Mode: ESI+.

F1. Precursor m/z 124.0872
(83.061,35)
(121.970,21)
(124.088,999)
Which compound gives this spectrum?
Tentative composition C6H10N3+. A better scan would help confirm this. It comes off at 14.4 min.
Peak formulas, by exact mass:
124.088 precursor
83.061 C4H7N2+ (C2H3N lost)

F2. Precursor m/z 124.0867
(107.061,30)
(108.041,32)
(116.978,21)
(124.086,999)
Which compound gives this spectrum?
C6H10N3+; most likely C6H9N3 as [M+H]+. No structure assigned. It comes off at 12.4 min.

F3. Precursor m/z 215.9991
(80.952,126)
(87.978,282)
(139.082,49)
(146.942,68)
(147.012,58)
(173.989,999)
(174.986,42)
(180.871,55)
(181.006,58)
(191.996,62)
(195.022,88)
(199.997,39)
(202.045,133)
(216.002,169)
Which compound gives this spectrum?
Reads as inorganic or metal-containing ion. A better scan would help confirm this. It comes off at 14.1 min.

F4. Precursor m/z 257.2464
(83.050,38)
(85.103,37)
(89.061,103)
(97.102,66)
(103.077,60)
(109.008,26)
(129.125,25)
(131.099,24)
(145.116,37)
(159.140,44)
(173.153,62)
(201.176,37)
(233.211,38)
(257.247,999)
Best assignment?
C16H33O2+; most likely C16H32O2 as [M+H]+. No structure assigned. It comes off at 10.1 min.

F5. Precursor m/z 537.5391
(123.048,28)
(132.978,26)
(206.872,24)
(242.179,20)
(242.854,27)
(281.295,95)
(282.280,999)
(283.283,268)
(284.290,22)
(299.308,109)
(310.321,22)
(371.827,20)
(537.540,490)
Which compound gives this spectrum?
[M+H]+ of C34H68N2O2; a weak lead is N-[2-(hexadecanoylamino)ethyl]hexadecanamide, CCCCCCCCCCCCCCCC(=O)NCCNC(=O)CCCCCCCCCCCCCCC or something close to it. Class: Fatty Acyls. A better scan would help confirm this. It comes off at 14.2 min.
Candidates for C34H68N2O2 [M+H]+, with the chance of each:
N-[2-(hexadecanoylamino)ethyl]hexadecanamide, CCCCCCCCCCCCCCCC(=O)NCCNC(=O)CCCCCCCCCCCCCCC 0.59
not listed 0.41
Peak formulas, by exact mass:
282.280 C18H36NO+
281.295 C18H37N2+

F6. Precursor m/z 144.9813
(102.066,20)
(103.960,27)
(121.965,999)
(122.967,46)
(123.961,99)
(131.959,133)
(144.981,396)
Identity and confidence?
Reads as inorganic or metal-containing ion. It comes off at 12.3 min.

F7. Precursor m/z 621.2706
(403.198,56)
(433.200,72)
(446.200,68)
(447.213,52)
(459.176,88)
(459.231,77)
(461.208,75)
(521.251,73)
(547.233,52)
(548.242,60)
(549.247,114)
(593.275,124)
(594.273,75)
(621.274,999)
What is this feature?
Neutral losses: CO to 593.275. No confident formula. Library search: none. It comes off at 9.3 min.

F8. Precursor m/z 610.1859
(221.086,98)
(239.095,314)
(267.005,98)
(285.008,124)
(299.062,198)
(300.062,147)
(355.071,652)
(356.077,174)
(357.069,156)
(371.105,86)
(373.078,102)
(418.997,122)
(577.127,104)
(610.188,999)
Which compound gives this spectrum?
Reads as siloxane background ion. It comes off at 14.3 min.

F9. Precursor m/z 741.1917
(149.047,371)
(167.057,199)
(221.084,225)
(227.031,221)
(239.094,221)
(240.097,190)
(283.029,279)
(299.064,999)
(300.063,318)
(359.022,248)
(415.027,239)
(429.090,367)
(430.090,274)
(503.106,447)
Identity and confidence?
Reads as siloxane background ion. A better scan would help confirm this. It comes off at 12.8 min.

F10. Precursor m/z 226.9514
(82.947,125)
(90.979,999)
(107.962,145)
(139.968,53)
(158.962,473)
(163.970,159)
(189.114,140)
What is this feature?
Probably not a sample metabolite as such: salt cluster ion, C3H3O6Na4+. A better scan would help confirm this. It comes off at 14.4 min.

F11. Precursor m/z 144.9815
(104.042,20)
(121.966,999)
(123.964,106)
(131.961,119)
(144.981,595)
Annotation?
Reads as inorganic or metal-containing ion. It comes off at 13.9 min.

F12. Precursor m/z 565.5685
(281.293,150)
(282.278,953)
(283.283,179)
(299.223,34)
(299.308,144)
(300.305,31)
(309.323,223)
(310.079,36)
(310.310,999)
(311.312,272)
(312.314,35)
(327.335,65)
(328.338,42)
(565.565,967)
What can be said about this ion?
[M+H]+ of C36H72N2O2; probably N-[2-(hexadecanoylamino)ethyl]octadecanamide, CCCCCCCCCCCCCCCCCC(=O)NCCNC(=O)CCCCCCCCCCCCCCC or a near isomer. It comes off at 13.2 min.
Candidates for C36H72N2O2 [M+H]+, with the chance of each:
N-[2-(hexadecanoylamino)ethyl]octadecanamide, CCCCCCCCCCCCCCCCCC(=O)NCCNC(=O)CCCCCCCCCCCCCCC 0.72
not listed 0.28
Peak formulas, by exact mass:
565.565 precursor
327.335 C20H43N2O+
310.310 C20H40NO+
309.323 C20H41N2+
282.278 C18H36NO+
281.293 C18H37N2+

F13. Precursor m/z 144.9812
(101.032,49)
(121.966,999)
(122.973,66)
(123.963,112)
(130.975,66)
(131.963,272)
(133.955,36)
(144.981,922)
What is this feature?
Reads as inorganic or metal-containing ion. It comes off at 11.3 min.

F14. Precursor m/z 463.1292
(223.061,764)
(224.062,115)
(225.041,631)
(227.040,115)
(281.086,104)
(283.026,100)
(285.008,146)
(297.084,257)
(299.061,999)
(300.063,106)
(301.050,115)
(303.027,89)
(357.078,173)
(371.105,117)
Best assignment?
Tentative composition C23H22F3N2O3S+. A better scan would help confirm this. It comes off at 9.2 min.

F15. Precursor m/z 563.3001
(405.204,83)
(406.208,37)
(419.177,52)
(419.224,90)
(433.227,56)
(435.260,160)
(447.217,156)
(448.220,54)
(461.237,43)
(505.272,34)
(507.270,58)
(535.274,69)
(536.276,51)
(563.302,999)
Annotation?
No confident formula. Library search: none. It comes off at 11.8 min.

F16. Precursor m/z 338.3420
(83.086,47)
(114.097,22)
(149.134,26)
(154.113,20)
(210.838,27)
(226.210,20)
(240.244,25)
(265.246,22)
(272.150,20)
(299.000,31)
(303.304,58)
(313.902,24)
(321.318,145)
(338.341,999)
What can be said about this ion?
Tentative composition C22H44NO+. It comes off at 11.4 min.

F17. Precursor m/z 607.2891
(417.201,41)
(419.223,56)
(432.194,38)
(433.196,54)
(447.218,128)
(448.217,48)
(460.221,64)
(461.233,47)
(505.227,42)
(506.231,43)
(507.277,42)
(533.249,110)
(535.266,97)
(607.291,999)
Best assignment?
C36H39N4O5+; most likely C36H38N4O5 as [M+H]+. No structure assigned. Class: Tetrapyrroles and derivatives. It comes off at 10.3 min.
Peak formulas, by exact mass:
607.291 precursor
535.266 C33H35N4O3+ (C3H4O2 lost)
533.249 C33H33N4O3+ (C3H6O2 lost)
507.277 C32H35N4O2+
506.231 C33H32NO4+
461.233 C30H29N4O+
460.221 C27H30N3O4+
417.201 C27H29O4+

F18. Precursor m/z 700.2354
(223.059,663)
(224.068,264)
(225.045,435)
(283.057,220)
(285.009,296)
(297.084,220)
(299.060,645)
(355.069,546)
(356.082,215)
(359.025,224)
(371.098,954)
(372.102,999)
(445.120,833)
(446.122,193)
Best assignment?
Reads as siloxane background ion. A better scan would help confirm this. It comes off at 13.8 min.

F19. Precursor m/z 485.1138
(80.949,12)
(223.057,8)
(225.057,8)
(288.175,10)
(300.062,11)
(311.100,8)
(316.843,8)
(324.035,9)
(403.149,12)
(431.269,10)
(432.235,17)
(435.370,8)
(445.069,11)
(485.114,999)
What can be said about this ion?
Tentative composition C23H21F3N2NaO3S+. Another ion of the same compound would help confirm this. It comes off at 9.2 min.

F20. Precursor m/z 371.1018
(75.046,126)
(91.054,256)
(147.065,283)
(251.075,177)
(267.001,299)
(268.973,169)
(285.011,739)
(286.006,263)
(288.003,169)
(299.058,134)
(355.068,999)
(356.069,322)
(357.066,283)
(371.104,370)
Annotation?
Reads as siloxane background ion. It comes off at 11.6 min.

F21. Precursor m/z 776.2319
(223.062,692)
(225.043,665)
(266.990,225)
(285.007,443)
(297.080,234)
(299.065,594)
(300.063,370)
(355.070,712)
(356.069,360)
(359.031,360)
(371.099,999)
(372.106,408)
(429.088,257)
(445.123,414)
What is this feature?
Reads as siloxane background ion. It comes off at 12.7 min.

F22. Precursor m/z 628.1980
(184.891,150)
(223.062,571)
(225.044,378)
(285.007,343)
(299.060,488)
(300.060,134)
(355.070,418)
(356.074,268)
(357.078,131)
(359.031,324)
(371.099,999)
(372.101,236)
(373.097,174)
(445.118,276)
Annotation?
Reads as siloxane background ion. It comes off at 11.3 min.

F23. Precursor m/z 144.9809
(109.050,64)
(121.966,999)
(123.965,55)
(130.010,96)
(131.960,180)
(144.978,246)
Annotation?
Reads as inorganic or metal-containing ion. It comes off at 9.9 min.

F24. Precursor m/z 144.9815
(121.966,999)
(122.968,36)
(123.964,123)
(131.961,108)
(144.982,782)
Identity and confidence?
Reads as inorganic or metal-containing ion. It comes off at 13.0 min.

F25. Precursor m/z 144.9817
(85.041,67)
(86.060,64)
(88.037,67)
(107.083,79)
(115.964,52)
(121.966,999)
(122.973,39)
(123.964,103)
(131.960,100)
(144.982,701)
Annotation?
Reads as inorganic or metal-containing ion. It comes off at 10.5 min.

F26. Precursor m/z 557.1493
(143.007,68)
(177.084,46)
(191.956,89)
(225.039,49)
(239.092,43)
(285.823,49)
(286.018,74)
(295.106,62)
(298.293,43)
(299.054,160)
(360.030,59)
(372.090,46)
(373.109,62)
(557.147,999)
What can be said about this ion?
No confident formula. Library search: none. It comes off at 12.4 min.

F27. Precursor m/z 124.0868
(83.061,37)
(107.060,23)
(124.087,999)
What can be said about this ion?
The ion is C6H10N3+. A better scan would help confirm this. It comes off at 14.0 min.
Peak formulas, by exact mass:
124.087 precursor
107.060 C6H7N2+ (NH3 lost)
83.061 C4H7N2+ (C2H3N lost)

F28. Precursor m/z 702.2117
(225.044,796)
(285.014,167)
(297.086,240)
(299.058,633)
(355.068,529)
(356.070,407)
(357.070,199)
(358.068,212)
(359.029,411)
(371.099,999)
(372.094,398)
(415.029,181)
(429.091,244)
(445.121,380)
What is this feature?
Reads as siloxane background ion. A better scan would help confirm this. It comes off at 12.1 min.

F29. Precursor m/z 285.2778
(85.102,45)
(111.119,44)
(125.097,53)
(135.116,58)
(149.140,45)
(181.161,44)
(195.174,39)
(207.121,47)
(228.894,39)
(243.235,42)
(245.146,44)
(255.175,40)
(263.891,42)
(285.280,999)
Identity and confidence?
Tentative composition C18H37O2+. It comes off at 11.1 min.

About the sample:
Source: Citrus sinensis
Mass spectrometer: maXis 4G
Material: leaf
Extract: ethanol (100%)
Title: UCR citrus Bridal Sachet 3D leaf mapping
